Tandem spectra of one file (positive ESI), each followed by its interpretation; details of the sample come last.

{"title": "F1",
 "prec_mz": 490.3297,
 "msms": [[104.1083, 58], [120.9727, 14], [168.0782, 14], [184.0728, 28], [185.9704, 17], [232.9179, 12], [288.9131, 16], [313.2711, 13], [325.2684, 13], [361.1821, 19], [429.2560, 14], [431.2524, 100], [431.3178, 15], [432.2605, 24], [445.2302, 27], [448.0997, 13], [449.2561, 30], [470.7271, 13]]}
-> Best ion formula, uncertain: C23H50NNaO6P+. This scan alone may not settle the call. tR 367 s.

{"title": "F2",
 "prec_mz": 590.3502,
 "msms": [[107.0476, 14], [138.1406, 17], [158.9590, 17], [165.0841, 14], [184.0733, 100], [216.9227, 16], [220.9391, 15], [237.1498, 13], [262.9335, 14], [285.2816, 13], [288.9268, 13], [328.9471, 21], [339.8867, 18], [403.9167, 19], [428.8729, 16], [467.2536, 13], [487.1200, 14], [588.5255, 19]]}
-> Best ion formula, uncertain: C29H53NO9P+. This scan alone may not settle the call. tR 312 s.

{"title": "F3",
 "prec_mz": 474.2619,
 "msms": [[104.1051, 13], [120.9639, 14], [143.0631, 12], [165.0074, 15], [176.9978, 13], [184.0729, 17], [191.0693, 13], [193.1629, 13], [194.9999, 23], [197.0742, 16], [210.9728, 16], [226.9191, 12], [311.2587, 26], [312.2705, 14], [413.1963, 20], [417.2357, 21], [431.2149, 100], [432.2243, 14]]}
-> Likely the lipid LPE 16:1 (C21H42NO7P, [M+Na]+). (p = 0.75). tR 352 s.
Peaks:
  104.1051 C5H14NO+
  311.2587 C19H35O3+
  431.2149 C19H37NaO7P+ loss of C2H5N

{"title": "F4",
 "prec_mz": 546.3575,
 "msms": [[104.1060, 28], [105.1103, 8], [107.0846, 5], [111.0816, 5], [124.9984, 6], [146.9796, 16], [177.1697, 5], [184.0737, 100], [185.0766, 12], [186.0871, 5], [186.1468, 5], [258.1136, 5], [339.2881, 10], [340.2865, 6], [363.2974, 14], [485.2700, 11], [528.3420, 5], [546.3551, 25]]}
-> Likely the lipid LPC 20:3 (C28H52NO7P, [M+H]+). (p = 0.80). tR 377 s.
Peaks:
  104.1060 C5H14NO+
  107.0846 C8H11+
  111.0816 C7H11O+
  124.9984 C2H6O4P+
  186.0871 C5H17NO4P+
  186.1468 C10H20NO2+
  258.1136 C15H16NO3+
  339.2881 C21H39O3+
  340.2865 C20H38NO3+
  528.3420 C28H51NO6P+ loss of H2O
  546.3551 C28H53NO7P+ (precursor)

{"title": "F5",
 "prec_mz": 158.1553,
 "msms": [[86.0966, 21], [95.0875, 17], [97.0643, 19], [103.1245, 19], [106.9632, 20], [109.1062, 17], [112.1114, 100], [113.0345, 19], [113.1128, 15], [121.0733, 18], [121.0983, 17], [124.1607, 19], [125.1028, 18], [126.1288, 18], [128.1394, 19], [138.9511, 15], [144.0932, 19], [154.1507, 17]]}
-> Best ion formula, uncertain: C9H20NO+. This scan alone may not settle the call. Much of the strong signal is not assigned to this ion. tR 257 s.

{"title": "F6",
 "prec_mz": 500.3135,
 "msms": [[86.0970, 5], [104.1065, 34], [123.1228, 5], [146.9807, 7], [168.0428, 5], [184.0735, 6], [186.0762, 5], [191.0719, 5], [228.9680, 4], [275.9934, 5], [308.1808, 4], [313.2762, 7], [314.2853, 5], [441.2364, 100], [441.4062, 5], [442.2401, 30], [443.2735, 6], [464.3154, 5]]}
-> A weak lead: LPC 18:3, C26H48NO7P, [M+H-H2O]+. (p = 0.58). tR 355 s.
Peaks:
  86.0970 C5H12N+
  104.1065 C5H14NO+
  314.2853 C22H36N+
  441.2364 C23H38O6P+ loss of C3H9N

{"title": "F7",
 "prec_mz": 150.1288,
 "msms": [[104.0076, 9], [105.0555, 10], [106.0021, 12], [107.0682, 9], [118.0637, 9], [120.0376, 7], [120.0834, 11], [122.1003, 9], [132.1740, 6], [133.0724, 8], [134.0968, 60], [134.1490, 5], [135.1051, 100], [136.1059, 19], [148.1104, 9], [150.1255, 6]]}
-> Best ion formula, uncertain: C10H16N+. This scan alone may not settle the call. (p = 0.74). tR 232 s.
Peaks:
  134.0968 C9H12N+ loss of CH4
  150.1255 C10H16N+ (precursor)

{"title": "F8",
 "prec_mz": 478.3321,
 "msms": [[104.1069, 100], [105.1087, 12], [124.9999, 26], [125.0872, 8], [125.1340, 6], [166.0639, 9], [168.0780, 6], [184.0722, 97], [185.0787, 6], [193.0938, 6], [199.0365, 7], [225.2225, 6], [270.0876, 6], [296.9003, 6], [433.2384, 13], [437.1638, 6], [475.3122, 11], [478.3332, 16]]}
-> A weak lead: LPC 16:0, C24H50NO7P, [M+H-H2O]+. (p = 0.69). tR 357 s.
Peaks:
  104.1069 C5H14NO+
  124.9999 C2H6O4P+
  125.1340 C9H17+
  168.0780 C5H15NO3P+
  184.0722 C5H15NO4P+
  225.2225 C15H29O+
  478.3332 C24H49NO6P+ (precursor)

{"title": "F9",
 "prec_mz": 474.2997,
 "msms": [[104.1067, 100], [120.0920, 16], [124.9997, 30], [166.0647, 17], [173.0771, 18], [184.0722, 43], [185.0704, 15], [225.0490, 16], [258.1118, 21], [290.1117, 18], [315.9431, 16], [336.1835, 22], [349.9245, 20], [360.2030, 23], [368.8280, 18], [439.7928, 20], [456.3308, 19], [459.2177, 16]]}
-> Best ion formula, uncertain: C24H45NO6P+. This scan alone may not settle the call. (p = 0.85). tR 323 s.
Peaks:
  104.1067 C5H14NO+
  124.9997 C2H6O4P+
  166.0647 C12H8N+
  184.0722 C5H15NO4P+
  225.0490 C7H14O6P+
  290.1117 C12H21NO5P+

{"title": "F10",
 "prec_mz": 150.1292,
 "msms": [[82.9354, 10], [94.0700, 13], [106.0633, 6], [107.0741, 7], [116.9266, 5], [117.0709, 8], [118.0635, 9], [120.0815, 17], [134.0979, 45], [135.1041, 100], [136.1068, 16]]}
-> Best ion formula, uncertain: C10H16N+. This scan alone may not settle the call. (p = 0.52). tR 104 s.
Peaks:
  106.0633 C7H8N+ loss of C3H8
  120.0815 C8H10N+ loss of C2H6
  134.0979 C9H12N+ loss of CH4

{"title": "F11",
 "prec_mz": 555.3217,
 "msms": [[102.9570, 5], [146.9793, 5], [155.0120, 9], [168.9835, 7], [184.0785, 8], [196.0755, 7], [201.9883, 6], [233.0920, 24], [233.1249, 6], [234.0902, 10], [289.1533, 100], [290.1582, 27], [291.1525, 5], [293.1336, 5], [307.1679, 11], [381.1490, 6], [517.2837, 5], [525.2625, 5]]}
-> Composition C24H54NaO8P2+; not identified further. This scan alone may not settle the call. (p = 0.92). tR 372 s.
Peaks:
  233.1249 C9H23NaO3P+
  307.1679 C14H28O5P+

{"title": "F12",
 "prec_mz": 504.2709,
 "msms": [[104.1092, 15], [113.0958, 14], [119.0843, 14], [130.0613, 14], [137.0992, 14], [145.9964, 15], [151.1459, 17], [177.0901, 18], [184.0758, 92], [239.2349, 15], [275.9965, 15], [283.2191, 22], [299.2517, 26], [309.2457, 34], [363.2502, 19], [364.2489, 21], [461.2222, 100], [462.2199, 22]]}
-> Best ion formula, uncertain: C22H44NNaO8P+. This scan alone may not settle the call. (p = 0.76). tR 346 s.
Peaks:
  113.0958 C7H13O+
  145.9964 C2H6NNaO3P+
  184.0758 C12H10NO+
  239.2349 C16H31O+
  363.2502 C20H36NaO4+
  461.2222 C20H39NaO8P+ loss of C2H5N
  462.2199 C19H38NNaO8P+ loss of C3H6

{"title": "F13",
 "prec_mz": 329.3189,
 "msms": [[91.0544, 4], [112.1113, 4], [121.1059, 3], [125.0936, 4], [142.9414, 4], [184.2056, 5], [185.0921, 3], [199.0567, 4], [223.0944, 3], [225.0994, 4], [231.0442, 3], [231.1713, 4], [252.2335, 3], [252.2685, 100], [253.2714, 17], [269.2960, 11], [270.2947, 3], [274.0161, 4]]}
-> Best ion formula, uncertain: C19H41N2O2+. This scan alone may not settle the call. (p = 0.71). tR 273 s.
Peaks:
  184.2056 C12H26N+
  252.2685 C17H34N+ loss of C2H7NO2
  269.2960 C17H37N2+ loss of C2H4O2

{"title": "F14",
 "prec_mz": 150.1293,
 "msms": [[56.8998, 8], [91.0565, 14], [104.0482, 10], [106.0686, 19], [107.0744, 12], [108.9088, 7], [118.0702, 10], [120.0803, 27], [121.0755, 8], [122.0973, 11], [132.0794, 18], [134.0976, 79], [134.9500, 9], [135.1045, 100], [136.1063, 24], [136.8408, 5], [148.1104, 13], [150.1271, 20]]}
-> Composition C10H16N+; not identified further. Class: Pyridines and derivatives. This scan alone may not settle the call. (p = 0.97). tR 263 s.
Peaks:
  120.0803 C8H10N+ loss of C2H6
  122.0973 C8H12N+ loss of C2H4
  134.0976 C9H12N+ loss of CH4
  150.1271 C10H16N+ (precursor)

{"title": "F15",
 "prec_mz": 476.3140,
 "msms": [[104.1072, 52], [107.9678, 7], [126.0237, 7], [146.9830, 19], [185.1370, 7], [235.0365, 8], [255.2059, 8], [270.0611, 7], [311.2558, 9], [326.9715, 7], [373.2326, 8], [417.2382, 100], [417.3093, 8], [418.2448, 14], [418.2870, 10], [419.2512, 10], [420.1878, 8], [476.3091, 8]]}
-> A weak lead: LPC O-14:0, C22H48NO6P, [M+Na]+. (p = 0.67). tR 349 s.
Peaks:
  104.1072 C5H14NO+
  417.2382 C19H39NaO6P+ loss of C3H9N
  417.3093 C21H47NaO4P+ loss of CHNO2
  419.2512 C19H41NaO6P+ loss of C3H7N
  476.3091 C22H48NNaO6P+ (precursor)

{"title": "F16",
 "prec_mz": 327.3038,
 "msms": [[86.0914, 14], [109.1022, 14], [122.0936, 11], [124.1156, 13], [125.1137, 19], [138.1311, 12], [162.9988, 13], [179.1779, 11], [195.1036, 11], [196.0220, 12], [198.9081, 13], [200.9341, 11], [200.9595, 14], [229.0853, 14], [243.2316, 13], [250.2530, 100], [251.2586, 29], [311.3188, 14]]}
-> Best ion formula, uncertain: C19H39N2O2+. This scan alone may not settle the call. Much of the strong signal is not assigned to this ion. tR 256 s.

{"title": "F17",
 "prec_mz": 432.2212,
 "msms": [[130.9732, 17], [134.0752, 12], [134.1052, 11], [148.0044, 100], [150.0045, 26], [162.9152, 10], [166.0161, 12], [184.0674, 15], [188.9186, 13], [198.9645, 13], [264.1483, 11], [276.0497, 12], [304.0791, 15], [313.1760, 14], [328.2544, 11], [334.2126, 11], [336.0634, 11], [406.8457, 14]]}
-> A weak lead: FA 20:5 amide of taurine, C22H35NO4S, [M+Na]+. This ion alone may not settle the call. (p = 0.68). tR 368 s.
Peaks:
  166.0161 C4H8NO4S+

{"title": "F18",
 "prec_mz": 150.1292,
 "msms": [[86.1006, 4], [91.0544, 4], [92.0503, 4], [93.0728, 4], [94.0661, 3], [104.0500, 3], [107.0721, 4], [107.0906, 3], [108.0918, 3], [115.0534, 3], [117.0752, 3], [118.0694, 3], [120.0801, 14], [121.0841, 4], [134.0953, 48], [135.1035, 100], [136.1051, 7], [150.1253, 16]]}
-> Best ion formula, uncertain: C10H16N+. (p = 0.90). tR 296 s.
Peaks:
  91.0544 C7H7+ loss of C3H9N
  120.0801 C8H10N+ loss of C2H6
  134.0953 C9H12N+ loss of CH4

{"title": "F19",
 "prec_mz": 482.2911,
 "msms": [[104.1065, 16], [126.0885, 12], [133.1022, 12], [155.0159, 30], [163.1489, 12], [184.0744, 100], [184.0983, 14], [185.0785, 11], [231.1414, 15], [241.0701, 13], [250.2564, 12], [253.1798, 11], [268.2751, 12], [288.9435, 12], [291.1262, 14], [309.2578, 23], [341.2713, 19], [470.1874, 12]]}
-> Best ion formula, uncertain: C22H45NO8P+. This ion alone may not settle the call. (p = 0.64). tR 353 s.
Peaks:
  104.1065 C5H14NO+
  133.1022 C10H13+
  163.1489 C12H19+
  184.0983 C9H14NO3+
  253.1798 C15H25O3+
  341.2713 C20H37O4+

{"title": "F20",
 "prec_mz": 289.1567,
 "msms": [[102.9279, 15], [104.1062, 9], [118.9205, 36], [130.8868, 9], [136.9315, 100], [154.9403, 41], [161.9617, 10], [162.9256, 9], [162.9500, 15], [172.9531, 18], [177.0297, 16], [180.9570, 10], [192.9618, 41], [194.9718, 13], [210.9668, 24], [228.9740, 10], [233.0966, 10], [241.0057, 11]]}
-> Best ion formula, uncertain: C12H27NaO4P+. This ion alone may not settle the call. Much of the strong signal is not assigned to this ion. tR 372 s.

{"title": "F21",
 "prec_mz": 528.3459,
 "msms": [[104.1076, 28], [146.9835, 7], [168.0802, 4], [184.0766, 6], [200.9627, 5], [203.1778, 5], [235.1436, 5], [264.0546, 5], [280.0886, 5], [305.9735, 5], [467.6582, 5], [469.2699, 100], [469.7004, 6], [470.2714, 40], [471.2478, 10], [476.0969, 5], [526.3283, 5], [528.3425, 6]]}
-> Best ion formula, uncertain: C26H52NNaO6P+. (p = 0.60). tR 378 s.
Peaks:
  104.1076 C5H14NO+
  146.9835 C4H4O4P+
  168.0802 C12H10N+
  184.0766 C12H10NO+
  469.2699 C23H43NaO6P+ loss of C3H9N
  528.3425 C26H52NNaO6P+ (precursor)

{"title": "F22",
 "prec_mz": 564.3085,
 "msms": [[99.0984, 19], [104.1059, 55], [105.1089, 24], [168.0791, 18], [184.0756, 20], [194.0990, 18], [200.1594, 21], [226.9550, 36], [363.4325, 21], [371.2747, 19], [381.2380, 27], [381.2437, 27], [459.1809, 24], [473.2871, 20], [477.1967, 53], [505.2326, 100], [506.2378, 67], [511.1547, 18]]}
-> A weak lead: LPC 20:5, C28H48NO7P, [M+Na]+. This scan alone may not settle the call. (p = 0.61). tR 352 s.
Peaks:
  104.1059 C5H14NO+
  184.0756 C12H10NO+
  381.2437 C25H33O3+
  477.1967 C23H35NaO7P+ loss of C5H13N
  505.2326 C25H39NaO7P+ loss of C3H9N

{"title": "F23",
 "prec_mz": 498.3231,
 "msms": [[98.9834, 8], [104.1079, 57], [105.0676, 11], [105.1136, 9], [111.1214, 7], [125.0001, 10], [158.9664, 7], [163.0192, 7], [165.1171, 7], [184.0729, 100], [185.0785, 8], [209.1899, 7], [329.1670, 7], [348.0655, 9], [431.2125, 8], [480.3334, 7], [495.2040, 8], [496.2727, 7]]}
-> Best ion formula, uncertain: C23H49NO8P+. This scan alone may not settle the call. (p = 0.76). tR 328 s.
Peaks:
  98.9834 H4O4P+
  104.1079 C5H14NO+
  125.0001 C2H6O4P+
  184.0729 C5H15NO4P+
  209.1899 C14H25O+

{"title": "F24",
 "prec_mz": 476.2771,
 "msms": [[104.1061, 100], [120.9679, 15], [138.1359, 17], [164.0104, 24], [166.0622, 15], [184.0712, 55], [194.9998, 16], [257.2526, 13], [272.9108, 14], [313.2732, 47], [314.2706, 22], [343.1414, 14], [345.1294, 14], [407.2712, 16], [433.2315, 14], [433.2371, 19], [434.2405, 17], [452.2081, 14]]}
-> A weak lead: LPE 16:0, C21H44NO7P, [M+Na]+. This scan alone may not settle the call. (p = 0.66). tR 367 s.
Peaks:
  104.1061 C5H14NO+
  120.9679 C2H2O4P+
  313.2732 C19H37O3+
  314.2706 C18H36NO3+
  433.2315 C19H39NaO7P+ loss of C2H5N

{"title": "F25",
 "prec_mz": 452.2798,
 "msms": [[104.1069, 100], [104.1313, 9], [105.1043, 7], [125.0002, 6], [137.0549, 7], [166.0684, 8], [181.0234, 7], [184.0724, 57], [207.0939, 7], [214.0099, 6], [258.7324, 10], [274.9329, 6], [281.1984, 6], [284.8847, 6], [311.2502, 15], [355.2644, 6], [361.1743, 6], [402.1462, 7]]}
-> Likely the lipid LPC 13:1 (C21H42NO7P, [M+H]+). (p = 0.83). tR 348 s.
Peaks:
  104.1069 C5H14NO+
  125.0002 C2H6O4P+
  181.0234 C5H10O5P+
  184.0724 C5H15NO4P+
  214.0099 C4H9NO7P+

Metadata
Study organism: Scleractinia
Instrument: maXis
Preparation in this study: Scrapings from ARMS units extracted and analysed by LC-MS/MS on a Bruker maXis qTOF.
Sample: method: maXis qTOF LC-MS; material: ARMS unit scrapings; setting: coral reef with pH gradient, Papua New Guinea
Data set: Papua New Guinea pH gradient ARMS
Tags: marine, coral, ARMS
Repository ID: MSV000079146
